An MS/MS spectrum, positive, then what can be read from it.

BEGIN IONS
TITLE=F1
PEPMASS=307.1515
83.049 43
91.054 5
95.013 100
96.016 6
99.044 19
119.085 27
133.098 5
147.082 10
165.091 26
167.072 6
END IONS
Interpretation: Ion formula probably C17H23O5+. tR 9.2 min.
Peak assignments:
- 165.091: C10H13O2+
- 147.082: C10H11O+
- 119.085: C9H11+
- 99.044: C5H7O2+
- 95.013: C5H3O2+
- 91.054: C7H7+
- 83.049: C5H7O+

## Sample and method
Species: Eremophila physocalyx
MS platform: micrOTOF-Q II
Setting: eremean
Phylogenetic clade: h10
Material: leaf extract
Data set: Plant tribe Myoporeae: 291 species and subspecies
